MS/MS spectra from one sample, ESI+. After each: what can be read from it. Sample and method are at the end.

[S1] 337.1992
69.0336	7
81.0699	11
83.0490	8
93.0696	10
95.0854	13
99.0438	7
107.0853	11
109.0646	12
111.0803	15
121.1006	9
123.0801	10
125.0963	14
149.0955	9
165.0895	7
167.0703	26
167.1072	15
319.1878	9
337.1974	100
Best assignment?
Mass differences fit H2O to 319.1878. Low-mass fragments fit 167.0703 C9H11O3+, 149.0955 C10H13O+, 125.0963 C8H13O+, 123.0801 C8H11O+, 111.0803 C7H11O+, 109.0646 C7H9O+, 107.0853 C8H11+, 99.0438 C5H7O2+, 95.0854 C7H11+, 93.0696 C7H9+, 83.0490 C5H7O+, 81.0699 C6H9+, 69.0336 C4H5O+. Elutes at 277 s.

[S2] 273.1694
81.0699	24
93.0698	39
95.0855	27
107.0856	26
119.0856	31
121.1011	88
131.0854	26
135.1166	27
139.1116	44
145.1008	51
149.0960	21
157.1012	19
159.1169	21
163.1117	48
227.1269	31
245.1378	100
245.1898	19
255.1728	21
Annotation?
C14H25O5+; most likely C14H24O5 as [M+H]+. No structure assigned. Elutes at 278 s.
Fragment ions: 81.0699 = C6H9+; 93.0698 = C7H9+; 95.0855 = C7H11+; 107.0856 = C8H11+; 119.0856 = C9H11+; 131.0854 = C10H11+; 135.1166 = C10H15+; 139.1116 = C9H15O+; 145.1008 = C11H13+; 149.0960 = C10H13O+; 157.1012 = C12H13+; 159.1169 = C12H15+; 163.1117 = C11H15O+; 227.1269 = C12H19O4+ (loss of C2H6O); 245.1378 = C12H21O5+ (loss of C2H4)

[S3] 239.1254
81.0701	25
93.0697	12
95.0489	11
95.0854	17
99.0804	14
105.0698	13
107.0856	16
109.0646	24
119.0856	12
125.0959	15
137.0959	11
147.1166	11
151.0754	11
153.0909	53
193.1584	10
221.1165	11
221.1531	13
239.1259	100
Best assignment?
Ion formula probably C11H20NaO4+. This scan alone may not settle the call. Elutes at 278 s.
Fragment ions: 81.0701 = C6H9+; 93.0697 = C7H9+; 95.0489 = C6H7O+; 95.0854 = C7H11+; 99.0804 = C6H11O+; 105.0698 = C8H9+; 107.0856 = C8H11+; 109.0646 = C7H9O+; 119.0856 = C9H11+; 125.0959 = C8H13O+; 137.0959 = C9H13O+; 147.1166 = C11H15+ (loss of H5NaO4); 151.0754 = C9H11O2+ (loss of C2H9NaO2); 153.0909 = C9H13O2+ (loss of C2H7NaO2); 239.1259 = C11H20NaO4+ precursor

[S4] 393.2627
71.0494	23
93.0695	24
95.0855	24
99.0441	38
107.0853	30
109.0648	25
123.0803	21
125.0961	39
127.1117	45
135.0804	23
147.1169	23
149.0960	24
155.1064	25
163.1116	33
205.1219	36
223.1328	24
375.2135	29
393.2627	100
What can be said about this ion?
Composition C23H37O5+; not identified further. This scan alone may not settle the call. Elutes at 278 s.
Fragment ions: 71.0494 = C4H7O+; 93.0695 = C7H9+; 95.0855 = C7H11+; 99.0441 = C5H7O2+; 107.0853 = C8H11+; 109.0648 = C7H9O+; 123.0803 = C8H11O+; 125.0961 = C8H13O+; 127.1117 = C8H15O+; 135.0804 = C9H11O+; 147.1169 = C11H15+; 149.0960 = C10H13O+; 155.1064 = C9H15O2+; 163.1116 = C11H15O+; 205.1219 = C13H17O2+; 223.1328 = C13H19O3+; 393.2627 = C23H37O5+ precursor

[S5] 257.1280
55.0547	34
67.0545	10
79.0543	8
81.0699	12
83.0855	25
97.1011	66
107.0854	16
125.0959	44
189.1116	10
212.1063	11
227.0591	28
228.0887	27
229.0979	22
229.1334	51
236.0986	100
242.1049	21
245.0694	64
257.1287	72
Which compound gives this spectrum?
Composition C15H17N2O2+; not identified further. This scan alone may not settle the call. Elutes at 279 s.
Fragment ions: 55.0547 = C4H7+; 67.0545 = C5H7+; 79.0543 = C6H7+; 81.0699 = C6H9+; 83.0855 = C6H11+; 97.1011 = C7H13+; 107.0854 = C8H11+; 125.0959 = C8H13O+; 212.1063 = C14H14NO+ (loss of CH3NO); 228.0887 = C13H12N2O2+•; 229.0979 = C13H13N2O2+ (loss of C2H4); 229.1334 = C14H17N2O+ (loss of CO); 242.1049 = C14H14N2O2+•; 257.1287 = C15H17N2O2+ precursor

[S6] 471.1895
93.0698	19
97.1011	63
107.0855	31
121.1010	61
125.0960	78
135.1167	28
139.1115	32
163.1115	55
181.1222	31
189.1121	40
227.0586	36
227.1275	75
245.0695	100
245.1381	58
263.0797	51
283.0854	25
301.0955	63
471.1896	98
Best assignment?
Low-mass fragments fit 163.1115 C11H15O+, 139.1115 C9H15O+, 135.1167 C10H15+, 125.0960 C8H13O+, 107.0855 C8H11+, 97.1011 C7H13+, 93.0698 C7H9+. Elutes at 280 s.

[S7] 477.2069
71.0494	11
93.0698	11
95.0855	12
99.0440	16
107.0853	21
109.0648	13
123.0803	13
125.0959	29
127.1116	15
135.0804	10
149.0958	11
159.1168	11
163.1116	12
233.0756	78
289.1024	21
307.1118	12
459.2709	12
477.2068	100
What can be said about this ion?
Low-mass fragments fit 163.1116 C11H15O+, 159.1168 C12H15+, 149.0958 C10H13O+, 135.0804 C9H11O+, 127.1116 C8H15O+, 125.0959 C8H13O+, 123.0803 C8H11O+, 109.0648 C7H9O+, 107.0853 C8H11+, 99.0440 C5H7O2+, 95.0855 C7H11+, 93.0698 C7H9+, 71.0494 C4H7O+. Elutes at 280 s.

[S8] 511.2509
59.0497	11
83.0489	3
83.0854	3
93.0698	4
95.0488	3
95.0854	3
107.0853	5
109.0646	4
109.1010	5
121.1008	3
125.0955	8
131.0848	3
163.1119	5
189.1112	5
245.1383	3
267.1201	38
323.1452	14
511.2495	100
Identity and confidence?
Ion formula probably C24H40NaO10+. Elutes at 280 s.
Fragment ions: 59.0497 = C3H7O+; 83.0489 = C5H7O+; 83.0854 = C6H11+; 93.0698 = C7H9+; 95.0488 = C6H7O+; 95.0854 = C7H11+; 107.0853 = C8H11+; 109.0646 = C7H9O+; 109.1010 = C8H13+; 125.0955 = C8H13O+; 131.0848 = C10H11+; 163.1119 = C11H15O+; 189.1112 = C9H17O4+; 245.1383 = C12H21O5+; 267.1201 = C12H20NaO5+; 511.2495 = C24H40NaO10+ precursor

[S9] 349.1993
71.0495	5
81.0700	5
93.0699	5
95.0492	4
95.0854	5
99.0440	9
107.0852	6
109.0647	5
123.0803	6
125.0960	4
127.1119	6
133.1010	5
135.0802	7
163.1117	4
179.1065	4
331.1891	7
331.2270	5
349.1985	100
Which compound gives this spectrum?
Mass differences fit H2O to 331.1891. Low-mass fragments fit 163.1117 C11H15O+, 135.0802 C9H11O+, 133.1010 C10H13+, 127.1119 C8H15O+, 125.0960 C8H13O+, 123.0803 C8H11O+, 109.0647 C7H9O+, 107.0852 C8H11+, 99.0440 C5H7O2+, 95.0854 C7H11+, 95.0492 C6H7O+, 93.0699 C7H9+, 81.0700 C6H9+, 71.0495 C4H7O+. Elutes at 281 s.

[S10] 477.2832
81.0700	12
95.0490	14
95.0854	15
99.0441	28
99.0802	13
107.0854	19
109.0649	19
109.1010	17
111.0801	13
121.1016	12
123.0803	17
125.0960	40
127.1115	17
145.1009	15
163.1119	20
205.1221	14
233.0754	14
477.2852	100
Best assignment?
Low-mass fragments fit 163.1119 C11H15O+, 145.1009 C11H13+, 127.1115 C8H15O+, 125.0960 C8H13O+, 123.0803 C8H11O+, 111.0801 C7H11O+, 109.1010 C8H13+, 109.0649 C7H9O+, 107.0854 C8H11+, 99.0802 C6H11O+, 99.0441 C5H7O2+, 95.0854 C7H11+, 95.0490 C6H7O+, 81.0700 C6H9+. Tentative formulas, best first: C27H41O7+ (score 0.15, explains 87%). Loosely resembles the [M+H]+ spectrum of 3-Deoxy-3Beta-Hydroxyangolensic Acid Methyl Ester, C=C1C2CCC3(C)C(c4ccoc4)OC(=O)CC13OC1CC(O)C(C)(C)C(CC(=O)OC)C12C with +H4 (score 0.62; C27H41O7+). Elutes at 282 s.

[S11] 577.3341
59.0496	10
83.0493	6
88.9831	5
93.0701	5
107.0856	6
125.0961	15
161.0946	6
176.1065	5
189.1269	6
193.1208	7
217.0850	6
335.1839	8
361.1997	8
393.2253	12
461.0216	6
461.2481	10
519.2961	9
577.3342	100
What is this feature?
Ion formula probably C30H50NaO9+. This scan alone may not settle the call. Elutes at 282 s.
Fragment ions: 59.0496 = C3H7O+; 83.0493 = C5H7O+; 93.0701 = C7H9+; 107.0856 = C8H11+; 125.0961 = C8H13O+; 161.0946 = C9H14NaO+; 189.1269 = C13H17O+; 217.0850 = C13H13O3+; 361.1997 = C21H29O5+; 393.2253 = C20H34NaO6+; 577.3342 = C30H50NaO9+ precursor

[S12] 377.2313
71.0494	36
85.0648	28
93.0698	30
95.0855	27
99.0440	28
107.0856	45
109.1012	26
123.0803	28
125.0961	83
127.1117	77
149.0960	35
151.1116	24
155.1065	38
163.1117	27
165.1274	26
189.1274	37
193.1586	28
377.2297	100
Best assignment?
Tentative formulas, best first: C22H33O5+ (score 0.70, explains 100%). If C22H33O5+: main product ions: 193.1586 C13H21O+, 189.1274 C13H17O+, 165.1274 C11H17O+, 163.1117 C11H15O+, 155.1065 C9H15O2+, 151.1116 C10H15O+, 149.0960 C10H13O+, 127.1117 C8H15O+, 125.0961 C8H13O+, 123.0803 C8H11O+, 109.1012 C8H13+, 107.0856 C8H11+, 99.0440 C5H7O2+, 95.0855 C7H11+, 93.0698 C7H9+, 85.0648 C5H9O+, 71.0494 C4H7O+. Elutes at 283 s.

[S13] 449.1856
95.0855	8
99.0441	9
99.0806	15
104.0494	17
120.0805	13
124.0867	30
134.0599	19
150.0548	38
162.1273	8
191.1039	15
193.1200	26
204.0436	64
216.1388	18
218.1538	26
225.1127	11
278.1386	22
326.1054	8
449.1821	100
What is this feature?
Low-mass fragments fit 162.1273 C11H16N+, 124.0867 C6H10N3+, 120.0805 C8H10N+, 104.0494 C7H6N+, 99.0806 C6H11O+, 99.0441 C5H7O2+, 95.0855 C7H11+. Often a marker: 120.0805 (phenylalanine immonium); isomers are possible. Elutes at 283 s.

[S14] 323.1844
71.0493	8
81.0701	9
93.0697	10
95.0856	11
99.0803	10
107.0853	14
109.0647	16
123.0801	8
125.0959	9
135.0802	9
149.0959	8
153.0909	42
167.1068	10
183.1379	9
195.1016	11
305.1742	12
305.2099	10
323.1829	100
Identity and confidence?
Mass differences fit H2O to 305.1742. Tentative formulas, best first: C18H27O5+ (score 0.83, explains 95%). If C18H27O5+: fragments: 305.1742 C18H25O4+, 195.1016 C11H15O3+, 183.1379 C11H19O2+, 167.1068 C10H15O2+, 153.0909 C9H13O2+, 149.0959 C10H13O+, 135.0802 C9H11O+, 125.0959 C8H13O+, 123.0801 C8H11O+, 109.0647 C7H9O+, 107.0853 C8H11+, 99.0803 C6H11O+, 95.0856 C7H11+, 93.0697 C7H9+, 81.0701 C6H9+, 71.0493 C4H7O+. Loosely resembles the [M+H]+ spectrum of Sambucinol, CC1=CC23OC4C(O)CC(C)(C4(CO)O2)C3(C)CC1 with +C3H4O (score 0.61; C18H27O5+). Elutes at 284 s.

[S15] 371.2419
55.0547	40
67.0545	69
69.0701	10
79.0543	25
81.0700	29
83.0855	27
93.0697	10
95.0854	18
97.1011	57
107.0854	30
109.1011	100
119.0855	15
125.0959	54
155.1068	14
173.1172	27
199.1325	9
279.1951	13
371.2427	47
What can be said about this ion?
C20H35O6+; most likely C20H34O6 as [M+H]+. No structure assigned. This scan alone may not settle the call. Elutes at 285 s.
Fragment ions: 55.0547 = C4H7+; 67.0545 = C5H7+; 69.0701 = C5H9+; 79.0543 = C6H7+; 81.0700 = C6H9+; 83.0855 = C6H11+; 93.0697 = C7H9+; 95.0854 = C7H11+; 97.1011 = C7H13+; 107.0854 = C8H11+; 109.1011 = C8H13+; 119.0855 = C9H11+; 125.0959 = C8H13O+; 155.1068 = C9H15O2+; 173.1172 = C9H17O3+; 199.1325 = C11H19O3+; 279.1951 = C17H27O3+ (loss of C3H8O3); 371.2427 = C20H35O6+ precursor

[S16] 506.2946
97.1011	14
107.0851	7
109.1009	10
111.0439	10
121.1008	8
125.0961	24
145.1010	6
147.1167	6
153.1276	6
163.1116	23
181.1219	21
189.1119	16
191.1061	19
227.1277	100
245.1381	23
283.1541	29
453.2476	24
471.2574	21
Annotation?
C24H44NO10+; most likely C24H40O10 as [M+NH4]+. No structure assigned. Elutes at 286 s.
Fragment ions: 97.1011 = C7H13+; 107.0851 = C8H11+; 109.1009 = C8H13+; 111.0439 = C6H7O2+; 125.0961 = C8H13O+; 145.1010 = C11H13+; 147.1167 = C11H15+; 153.1276 = C10H17O+; 163.1116 = C11H15O+; 181.1219 = C11H17O2+; 189.1119 = C9H17O4+; 191.1061 = C12H15O2+; 227.1277 = C12H19O4+; 245.1381 = C12H21O5+; 283.1541 = C15H23O5+; 453.2476 = C24H37O8+ (loss of 2 H2O + NH3); 471.2574 = C24H39O9+ (loss of H2O + NH3)

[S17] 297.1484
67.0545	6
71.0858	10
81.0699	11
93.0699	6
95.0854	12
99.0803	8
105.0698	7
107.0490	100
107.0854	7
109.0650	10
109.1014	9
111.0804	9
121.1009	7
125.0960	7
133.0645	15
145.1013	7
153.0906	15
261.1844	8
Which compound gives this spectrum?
Ion formula probably C19H21O3+. Elutes at 286 s.
Fragment ions: 67.0545 = C5H7+; 71.0858 = C5H11+; 81.0699 = C6H9+; 93.0699 = C7H9+; 95.0854 = C7H11+; 99.0803 = C6H11O+; 105.0698 = C8H9+; 107.0490 = C7H7O+; 107.0854 = C8H11+; 109.0650 = C7H9O+; 109.1014 = C8H13+; 111.0804 = C7H11O+; 125.0960 = C8H13O+; 133.0645 = C9H9O+; 145.1013 = C11H13+; 153.0906 = C9H13O2+

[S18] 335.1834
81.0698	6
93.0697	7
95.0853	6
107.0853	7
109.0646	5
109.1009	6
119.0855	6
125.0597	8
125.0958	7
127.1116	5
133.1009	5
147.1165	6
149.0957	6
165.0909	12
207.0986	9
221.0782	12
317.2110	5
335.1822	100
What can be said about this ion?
Ion formula probably C17H28NaO5+. Another ion of the same compound would help confirm this. Elutes at 286 s.
Fragment ions: 81.0698 = C6H9+; 93.0697 = C7H9+; 95.0853 = C7H11+; 107.0853 = C8H11+; 109.0646 = C7H9O+; 109.1009 = C8H13+; 119.0855 = C9H11+; 125.0597 = C7H9O2+; 125.0958 = C8H13O+; 127.1116 = C8H15O+; 133.1009 = C10H13+; 147.1165 = C11H15+; 149.0957 = C10H13O+; 165.0909 = C10H13O2+; 207.0986 = C10H16NaO3+; 221.0782 = C10H14NaO4+; 335.1822 = C17H28NaO5+ precursor

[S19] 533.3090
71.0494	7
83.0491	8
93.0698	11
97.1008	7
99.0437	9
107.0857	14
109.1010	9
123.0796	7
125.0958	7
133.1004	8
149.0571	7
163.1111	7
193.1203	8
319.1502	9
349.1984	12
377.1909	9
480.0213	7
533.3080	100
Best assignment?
Ion formula probably C30H45O8+. This scan alone may not settle the call. Elutes at 287 s.
Fragment ions: 71.0494 = C4H7O+; 83.0491 = C5H7O+; 93.0698 = C7H9+; 97.1008 = C7H13+; 99.0437 = C5H7O2+; 107.0857 = C8H11+; 109.1010 = C8H13+; 123.0796 = C8H11O+; 125.0958 = C8H13O+; 133.1004 = C10H13+; 163.1111 = C11H15O+; 533.3080 = C30H45O8+ precursor

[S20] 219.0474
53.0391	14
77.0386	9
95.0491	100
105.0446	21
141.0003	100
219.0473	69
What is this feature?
[M+H]+ of C12H10O2S, probably Diphenylsulfone, O=S(=O)(c1ccccc1)c1ccccc1. Class: Benzene and substituted derivatives. Elutes at 287 s.
Chance of each structure for C12H10O2S [M+H]+: Diphenylsulfone, O=S(=O)(c1ccccc1)c1ccccc1, p=0.89; something else, p=0.11
Fragment ions: 53.0391 = C4H5+; 77.0386 = C6H5+ phenyl; 95.0491 = C6H7O+; 141.0003 = C6H5O2S+ (loss of C6H6); 219.0473 = C12H11O2S+ precursor

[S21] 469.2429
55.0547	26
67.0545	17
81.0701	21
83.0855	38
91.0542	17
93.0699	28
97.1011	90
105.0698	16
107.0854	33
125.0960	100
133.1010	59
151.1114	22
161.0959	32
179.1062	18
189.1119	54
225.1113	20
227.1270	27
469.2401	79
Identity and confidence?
Ion formula probably C24H37O9+. Elutes at 288 s.
Fragment ions: 55.0547 = C4H7+; 67.0545 = C5H7+; 81.0701 = C6H9+; 83.0855 = C6H11+; 91.0542 = C7H7+; 93.0699 = C7H9+; 97.1011 = C7H13+; 105.0698 = C8H9+; 107.0854 = C8H11+; 125.0960 = C8H13O+; 133.1010 = C10H13+; 151.1114 = C10H15O+; 161.0959 = C11H13O+; 179.1062 = C11H15O2+; 189.1119 = C9H17O4+; 225.1113 = C12H17O4+; 227.1270 = C12H19O4+; 469.2401 = C24H37O9+ precursor

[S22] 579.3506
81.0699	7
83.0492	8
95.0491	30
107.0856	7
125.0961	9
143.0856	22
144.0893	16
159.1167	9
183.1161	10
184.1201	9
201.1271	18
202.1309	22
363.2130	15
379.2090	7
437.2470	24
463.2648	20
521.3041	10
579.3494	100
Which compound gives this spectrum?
Low-mass fragments fit 159.1167 C12H15+, 143.0856 C11H11+, 125.0961 C8H13O+, 107.0856 C8H11+, 95.0491 C6H7O+, 83.0492 C5H7O+, 81.0699 C6H9+. Elutes at 289 s.

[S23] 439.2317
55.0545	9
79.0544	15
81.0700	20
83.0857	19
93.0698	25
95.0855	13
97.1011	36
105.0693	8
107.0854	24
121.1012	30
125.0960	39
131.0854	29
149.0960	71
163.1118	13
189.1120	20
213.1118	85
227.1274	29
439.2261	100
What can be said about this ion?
Tentative formulas, best first: C23H35O8+ (score 0.77, explains 91%). If C23H35O8+: peaks explained: 227.1274 C12H19O4+, 213.1118 C11H17O4+, 189.1120 C9H17O4+, 163.1118 C11H15O+, 149.0960 C10H13O+, 131.0854 C10H11+, 125.0960 C8H13O+, 107.0854 C8H11+, 105.0693 C8H9+, 97.1011 C7H13+, 95.0855 C7H11+, 93.0698 C7H9+, 83.0857 C6H11+, 81.0700 C6H9+, 79.0544 C6H7+, 55.0545 C4H7+. Elutes at 289 s.

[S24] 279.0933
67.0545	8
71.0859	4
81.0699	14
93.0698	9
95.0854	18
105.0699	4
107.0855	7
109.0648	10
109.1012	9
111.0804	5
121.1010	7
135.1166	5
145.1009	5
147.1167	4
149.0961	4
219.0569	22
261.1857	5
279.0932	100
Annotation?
Composition C18H16OP+; not identified further. Elutes at 290 s.

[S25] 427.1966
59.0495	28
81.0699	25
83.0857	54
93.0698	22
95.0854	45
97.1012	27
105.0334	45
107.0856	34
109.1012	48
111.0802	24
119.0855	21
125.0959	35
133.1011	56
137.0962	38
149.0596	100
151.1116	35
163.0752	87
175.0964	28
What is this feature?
Ion formula probably C21H31O9+. Another ion of the same compound would help confirm this. Elutes at 290 s.
Fragment ions: 59.0495 = C3H7O+; 81.0699 = C6H9+; 83.0857 = C6H11+; 93.0698 = C7H9+; 95.0854 = C7H11+; 97.1012 = C7H13+; 105.0334 = C7H5O+; 107.0856 = C8H11+; 109.1012 = C8H13+; 111.0802 = C7H11O+; 119.0855 = C9H11+; 125.0959 = C8H13O+; 133.1011 = C10H13+; 137.0962 = C9H13O+; 149.0596 = C9H9O2+; 151.1116 = C10H15O+; 163.0752 = C10H11O2+; 175.0964 = C8H15O4+

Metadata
Source given for the study: environmental samples
MS platform: Q Exactive
Preparation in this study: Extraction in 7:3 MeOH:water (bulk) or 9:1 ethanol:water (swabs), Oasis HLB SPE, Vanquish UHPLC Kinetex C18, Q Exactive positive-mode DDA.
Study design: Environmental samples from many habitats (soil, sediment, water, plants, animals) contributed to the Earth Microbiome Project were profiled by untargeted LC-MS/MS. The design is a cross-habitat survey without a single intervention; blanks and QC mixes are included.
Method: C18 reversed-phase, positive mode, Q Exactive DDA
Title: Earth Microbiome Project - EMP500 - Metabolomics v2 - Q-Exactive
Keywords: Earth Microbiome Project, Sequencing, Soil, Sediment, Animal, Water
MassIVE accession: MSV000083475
